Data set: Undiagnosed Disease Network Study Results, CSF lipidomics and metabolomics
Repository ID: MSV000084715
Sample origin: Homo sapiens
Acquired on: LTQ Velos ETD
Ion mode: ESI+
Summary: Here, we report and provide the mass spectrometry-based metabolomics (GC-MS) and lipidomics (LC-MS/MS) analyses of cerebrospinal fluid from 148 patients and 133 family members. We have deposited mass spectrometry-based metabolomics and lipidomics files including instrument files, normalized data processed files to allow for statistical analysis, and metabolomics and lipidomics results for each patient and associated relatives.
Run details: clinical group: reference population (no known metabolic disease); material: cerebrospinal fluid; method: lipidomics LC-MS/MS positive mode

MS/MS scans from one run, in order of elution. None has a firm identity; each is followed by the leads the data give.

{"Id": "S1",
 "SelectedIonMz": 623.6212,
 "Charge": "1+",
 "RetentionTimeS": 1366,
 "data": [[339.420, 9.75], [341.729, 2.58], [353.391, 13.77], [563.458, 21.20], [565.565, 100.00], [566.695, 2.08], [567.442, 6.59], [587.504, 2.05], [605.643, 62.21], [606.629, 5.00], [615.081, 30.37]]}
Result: Reads as inorganic or metal-containing ion. A better scan would help confirm this. Confidence 0.78.

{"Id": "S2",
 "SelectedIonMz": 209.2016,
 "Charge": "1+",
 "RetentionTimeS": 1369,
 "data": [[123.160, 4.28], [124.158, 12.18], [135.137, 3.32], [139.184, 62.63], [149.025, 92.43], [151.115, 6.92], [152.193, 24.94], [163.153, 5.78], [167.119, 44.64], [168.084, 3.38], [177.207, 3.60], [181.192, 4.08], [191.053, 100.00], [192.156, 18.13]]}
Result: Ion formula C13H25N2+; adduct and structure open. A better scan would help confirm this. Some main peaks are unassigned, so the spectrum may be mixed.

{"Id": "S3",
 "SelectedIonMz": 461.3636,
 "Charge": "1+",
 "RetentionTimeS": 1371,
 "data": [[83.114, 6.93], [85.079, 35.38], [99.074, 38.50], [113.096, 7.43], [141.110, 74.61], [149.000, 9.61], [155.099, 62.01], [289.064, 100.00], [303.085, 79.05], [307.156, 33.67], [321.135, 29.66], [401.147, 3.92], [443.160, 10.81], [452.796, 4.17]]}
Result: Ion formula C29H49O4+; adduct and structure open. A better scan would help confirm this. Some main peaks are unassigned, so the spectrum may be mixed.

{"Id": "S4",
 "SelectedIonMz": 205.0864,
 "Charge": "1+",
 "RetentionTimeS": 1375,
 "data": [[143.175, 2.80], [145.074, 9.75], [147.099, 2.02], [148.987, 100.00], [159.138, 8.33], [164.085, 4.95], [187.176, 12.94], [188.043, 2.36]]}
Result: Ion formula probably C12H13O3+. A better scan would help confirm this. Some main peaks are unassigned, so the spectrum may be mixed.

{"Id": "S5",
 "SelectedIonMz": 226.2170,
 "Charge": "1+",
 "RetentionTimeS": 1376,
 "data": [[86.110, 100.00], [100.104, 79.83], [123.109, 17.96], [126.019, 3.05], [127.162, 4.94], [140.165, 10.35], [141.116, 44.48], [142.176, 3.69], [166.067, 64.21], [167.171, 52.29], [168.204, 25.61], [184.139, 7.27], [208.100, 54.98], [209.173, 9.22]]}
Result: Ion formula probably C14H28NO+. A better scan would help confirm this. Some main peaks are unassigned, so the spectrum may be mixed.

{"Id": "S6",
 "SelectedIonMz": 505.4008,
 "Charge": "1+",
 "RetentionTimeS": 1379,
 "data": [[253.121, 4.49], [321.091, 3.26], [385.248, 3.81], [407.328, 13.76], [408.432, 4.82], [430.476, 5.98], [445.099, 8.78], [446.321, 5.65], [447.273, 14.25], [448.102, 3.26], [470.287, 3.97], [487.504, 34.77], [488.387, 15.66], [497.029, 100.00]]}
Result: Ion formula probably C30H53N2O4+. A better scan would help confirm this.

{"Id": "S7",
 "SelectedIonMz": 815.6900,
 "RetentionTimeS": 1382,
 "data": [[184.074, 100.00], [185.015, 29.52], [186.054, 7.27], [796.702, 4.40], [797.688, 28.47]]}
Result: Tentatively the lipid SM 42:2;O2 (C47H93N2O6P, [M+H]+). The selected precursor is its M+2 isotope peak. Confidence 0.63.

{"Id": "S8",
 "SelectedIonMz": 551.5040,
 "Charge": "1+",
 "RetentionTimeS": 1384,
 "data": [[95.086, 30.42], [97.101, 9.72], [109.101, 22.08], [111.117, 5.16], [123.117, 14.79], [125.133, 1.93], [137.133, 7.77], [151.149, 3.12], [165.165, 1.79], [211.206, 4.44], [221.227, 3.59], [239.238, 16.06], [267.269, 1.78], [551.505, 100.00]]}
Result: Ion formula C35H67O4+; adduct and structure open. Class: Glycerolipids. Confidence 1.00.
Peak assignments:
95.086 = C7H11+
97.101 = C7H13+
109.101 = C8H13+
111.117 = C8H15+
123.117 = C9H15+
125.133 = C9H17+
137.133 = C10H17+
151.149 = C11H19+
165.165 = C12H21+
211.206 = C14H27O+
221.227 = C16H29+
239.238 = C16H31O+
267.269 = C18H35O+
551.505 = precursor

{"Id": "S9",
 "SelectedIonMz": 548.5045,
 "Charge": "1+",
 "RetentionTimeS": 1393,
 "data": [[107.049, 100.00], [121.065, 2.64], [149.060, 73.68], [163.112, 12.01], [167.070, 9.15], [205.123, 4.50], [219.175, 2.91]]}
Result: [M+NH4]+ of C35H62O3; probably Irganox 1076, CCCCCCCCCCCCCCCCCCOC(=O)CCc1cc(C(C)(C)C)c(O)c(C(C)(C)C)c1 or a near isomer. Class: Fatty Acyls. Confidence 0.82.
Possible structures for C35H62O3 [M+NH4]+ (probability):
82% Irganox 1076, CCCCCCCCCCCCCCCCCCOC(=O)CCc1cc(C(C)(C)C)c(O)c(C(C)(C)C)c1
18% something else
Peak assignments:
107.049 = C7H7O+
149.060 = C9H9O2+
163.112 = C11H15O+
167.070 = C9H11O3+
205.123 = C13H17O2+

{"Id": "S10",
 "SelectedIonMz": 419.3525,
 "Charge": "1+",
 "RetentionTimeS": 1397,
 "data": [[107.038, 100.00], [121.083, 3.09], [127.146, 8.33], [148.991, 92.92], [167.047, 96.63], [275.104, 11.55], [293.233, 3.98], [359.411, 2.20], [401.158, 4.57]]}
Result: Ion formula probably C27H47O3+. A better scan would help confirm this. Some main peaks are unassigned, so the spectrum may be mixed.

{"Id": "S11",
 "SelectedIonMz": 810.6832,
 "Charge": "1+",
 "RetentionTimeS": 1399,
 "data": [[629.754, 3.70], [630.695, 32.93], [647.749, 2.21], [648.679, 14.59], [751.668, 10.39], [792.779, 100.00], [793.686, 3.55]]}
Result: Ion formula probably C48H92NO8+. A better scan would help confirm this. Some main peaks are unassigned, so the spectrum may be mixed.

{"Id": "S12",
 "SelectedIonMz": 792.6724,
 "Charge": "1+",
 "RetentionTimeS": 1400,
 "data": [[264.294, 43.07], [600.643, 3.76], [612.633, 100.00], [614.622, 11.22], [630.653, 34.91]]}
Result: Tentatively the lipid HexCer 42:2;O2 (C48H91NO8, [M+H-H2O]+). A better scan would help confirm this. Confidence 0.66.
Peak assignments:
612.633 = C39H82NO3+
614.622 = C42H80NO+
630.653 = C43H84NO+

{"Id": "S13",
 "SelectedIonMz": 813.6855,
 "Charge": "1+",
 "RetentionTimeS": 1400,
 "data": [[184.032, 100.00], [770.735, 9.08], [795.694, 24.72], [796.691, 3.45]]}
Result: Likely the lipid SM 42:2;O2 (C47H93N2O6P, [M+H]+). A better scan would help confirm this. Confidence 0.83.

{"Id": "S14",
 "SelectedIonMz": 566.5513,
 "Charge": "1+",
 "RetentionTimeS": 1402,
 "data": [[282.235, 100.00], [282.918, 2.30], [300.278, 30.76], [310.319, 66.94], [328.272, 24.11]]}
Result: Ion formula probably C36H72NO3+.

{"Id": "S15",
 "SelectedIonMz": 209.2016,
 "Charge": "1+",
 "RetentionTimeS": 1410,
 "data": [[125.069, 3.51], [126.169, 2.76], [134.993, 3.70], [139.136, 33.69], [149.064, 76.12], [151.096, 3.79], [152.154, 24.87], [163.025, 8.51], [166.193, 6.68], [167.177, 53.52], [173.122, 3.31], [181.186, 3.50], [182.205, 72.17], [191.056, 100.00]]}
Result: Ion formula C13H25N2+; adduct and structure open. A better scan would help confirm this. Some main peaks are unassigned, so the spectrum may be mixed.

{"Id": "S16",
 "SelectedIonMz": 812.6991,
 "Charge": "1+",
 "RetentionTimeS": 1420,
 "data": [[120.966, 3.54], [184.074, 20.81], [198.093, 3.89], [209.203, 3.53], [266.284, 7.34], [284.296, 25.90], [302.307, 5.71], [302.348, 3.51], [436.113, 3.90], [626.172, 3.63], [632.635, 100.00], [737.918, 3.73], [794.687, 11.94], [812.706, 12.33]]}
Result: Tentatively the lipid HexCer 42:1;O2 (C48H93NO8, [M+H]+). Confidence 0.59.
Peak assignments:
266.284 = C18H36N+
284.296 = C18H38NO+
302.307 = C18H40NO2+
632.635 = C42H82NO2+
794.687 = C48H92NO7+ (H2O lost)
812.706 = precursor

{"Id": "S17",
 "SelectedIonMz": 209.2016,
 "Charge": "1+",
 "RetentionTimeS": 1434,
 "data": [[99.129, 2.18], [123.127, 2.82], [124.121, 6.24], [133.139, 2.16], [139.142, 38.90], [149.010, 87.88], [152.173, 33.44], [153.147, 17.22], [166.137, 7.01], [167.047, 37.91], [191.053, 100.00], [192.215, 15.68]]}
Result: Ion formula C13H25N2+; adduct and structure open. A better scan would help confirm this. Some main peaks are unassigned, so the spectrum may be mixed.

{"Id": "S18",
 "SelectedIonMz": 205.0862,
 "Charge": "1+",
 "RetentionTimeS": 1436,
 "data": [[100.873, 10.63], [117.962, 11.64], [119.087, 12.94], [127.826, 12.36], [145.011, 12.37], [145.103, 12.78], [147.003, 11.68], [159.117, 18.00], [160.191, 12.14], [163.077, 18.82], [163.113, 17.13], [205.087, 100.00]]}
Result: Ion formula C12H13O3+; adduct and structure open. A better scan would help confirm this.

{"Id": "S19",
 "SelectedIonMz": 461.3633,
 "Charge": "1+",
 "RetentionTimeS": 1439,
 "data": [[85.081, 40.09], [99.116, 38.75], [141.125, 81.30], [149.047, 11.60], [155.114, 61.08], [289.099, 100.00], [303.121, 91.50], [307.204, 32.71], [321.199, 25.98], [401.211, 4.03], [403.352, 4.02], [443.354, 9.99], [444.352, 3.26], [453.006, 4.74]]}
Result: Ion formula probably C29H49O4+. A better scan would help confirm this. Some main peaks are unassigned, so the spectrum may be mixed.

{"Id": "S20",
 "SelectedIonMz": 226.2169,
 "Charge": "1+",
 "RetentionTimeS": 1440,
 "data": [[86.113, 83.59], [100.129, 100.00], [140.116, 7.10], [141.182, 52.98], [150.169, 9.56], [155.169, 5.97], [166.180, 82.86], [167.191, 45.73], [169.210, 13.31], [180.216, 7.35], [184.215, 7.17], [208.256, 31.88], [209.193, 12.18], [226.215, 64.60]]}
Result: Ion formula C14H28NO+; adduct and structure open. A better scan would help confirm this. Some main peaks are unassigned, so the spectrum may be mixed.

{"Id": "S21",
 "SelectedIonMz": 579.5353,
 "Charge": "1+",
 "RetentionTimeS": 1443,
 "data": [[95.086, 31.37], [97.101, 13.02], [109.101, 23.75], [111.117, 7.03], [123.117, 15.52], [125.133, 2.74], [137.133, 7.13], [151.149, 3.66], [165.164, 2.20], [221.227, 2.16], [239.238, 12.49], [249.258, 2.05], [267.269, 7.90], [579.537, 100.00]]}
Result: Ion formula probably C37H71O4+.
Peak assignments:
95.086 = C7H11+
97.101 = C7H13+
109.101 = C8H13+
111.117 = C8H15+
123.117 = C9H15+
125.133 = C9H17+
137.133 = C10H17+
151.149 = C11H19+
165.164 = C12H21+
221.227 = C16H29+
239.238 = C16H31O+
249.258 = C18H33+
267.269 = C18H35O+
579.537 = precursor

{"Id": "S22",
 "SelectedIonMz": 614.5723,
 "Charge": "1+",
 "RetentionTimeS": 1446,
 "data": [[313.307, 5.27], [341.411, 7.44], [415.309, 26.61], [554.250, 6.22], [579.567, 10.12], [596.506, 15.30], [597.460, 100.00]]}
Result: Ion formula probably C37H76NO5+. A better scan would help confirm this.

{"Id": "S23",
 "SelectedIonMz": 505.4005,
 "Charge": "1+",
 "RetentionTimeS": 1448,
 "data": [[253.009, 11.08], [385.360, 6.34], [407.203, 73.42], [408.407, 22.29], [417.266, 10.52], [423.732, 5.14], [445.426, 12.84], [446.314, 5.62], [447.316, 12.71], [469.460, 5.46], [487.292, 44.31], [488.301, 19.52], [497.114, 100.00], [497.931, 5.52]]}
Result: Ion formula probably C30H53N2O4+. A better scan would help confirm this. Some main peaks are unassigned, so the spectrum may be mixed.

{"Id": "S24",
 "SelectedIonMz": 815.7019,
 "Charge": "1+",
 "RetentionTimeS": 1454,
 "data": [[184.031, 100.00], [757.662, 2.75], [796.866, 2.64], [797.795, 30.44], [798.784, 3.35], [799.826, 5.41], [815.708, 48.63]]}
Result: Tentatively the lipid SM 42:1;O2 (C47H96N2O6P, [M]+). Confidence 0.57.

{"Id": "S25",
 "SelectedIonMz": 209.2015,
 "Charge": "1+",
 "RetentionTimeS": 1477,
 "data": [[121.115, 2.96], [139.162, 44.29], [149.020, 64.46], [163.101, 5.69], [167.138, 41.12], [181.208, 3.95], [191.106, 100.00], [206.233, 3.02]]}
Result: Ion formula C13H25N2+; adduct and structure open. A better scan would help confirm this. Some main peaks are unassigned, so the spectrum may be mixed.

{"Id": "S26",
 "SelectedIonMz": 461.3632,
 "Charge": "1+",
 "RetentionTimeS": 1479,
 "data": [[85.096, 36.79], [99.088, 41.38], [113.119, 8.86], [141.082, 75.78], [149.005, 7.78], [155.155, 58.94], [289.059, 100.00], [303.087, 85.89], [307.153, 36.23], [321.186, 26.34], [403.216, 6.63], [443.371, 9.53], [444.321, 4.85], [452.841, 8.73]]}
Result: Ion formula C29H49O4+; adduct and structure open. A better scan would help confirm this. Some main peaks are unassigned, so the spectrum may be mixed.

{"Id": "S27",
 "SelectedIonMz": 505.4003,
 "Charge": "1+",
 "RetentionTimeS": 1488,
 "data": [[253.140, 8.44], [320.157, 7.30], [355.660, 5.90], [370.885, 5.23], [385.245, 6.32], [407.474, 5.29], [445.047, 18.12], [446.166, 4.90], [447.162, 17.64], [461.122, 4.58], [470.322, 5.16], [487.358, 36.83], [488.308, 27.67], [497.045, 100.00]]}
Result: Ion formula probably C30H53N2O4+. A better scan would help confirm this. Some main peaks are unassigned, so the spectrum may be mixed.

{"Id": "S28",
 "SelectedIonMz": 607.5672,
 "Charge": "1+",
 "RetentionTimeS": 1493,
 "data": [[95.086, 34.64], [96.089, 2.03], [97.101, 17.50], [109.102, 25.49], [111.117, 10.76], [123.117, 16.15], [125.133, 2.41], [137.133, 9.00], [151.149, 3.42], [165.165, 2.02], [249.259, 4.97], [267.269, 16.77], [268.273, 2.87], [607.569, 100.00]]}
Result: Ion formula C39H75O4+; adduct and structure open. Class: Glycerolipids. Confidence 1.00.
Peak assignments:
95.086 = C7H11+
97.101 = C7H13+
109.102 = C8H13+
111.117 = C8H15+
123.117 = C9H15+
125.133 = C9H17+
137.133 = C10H17+
151.149 = C11H19+
165.165 = C12H21+
249.259 = C18H33+
267.269 = C18H35O+
607.569 = precursor

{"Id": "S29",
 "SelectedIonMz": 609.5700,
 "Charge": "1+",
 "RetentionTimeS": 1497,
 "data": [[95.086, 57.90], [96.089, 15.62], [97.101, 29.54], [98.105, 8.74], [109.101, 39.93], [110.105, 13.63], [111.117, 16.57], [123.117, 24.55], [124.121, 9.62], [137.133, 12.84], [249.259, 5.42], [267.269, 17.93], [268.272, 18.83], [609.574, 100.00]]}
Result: Ion formula probably C39H75O4+. The selected precursor is its M+2 isotope peak. Confidence 0.58.
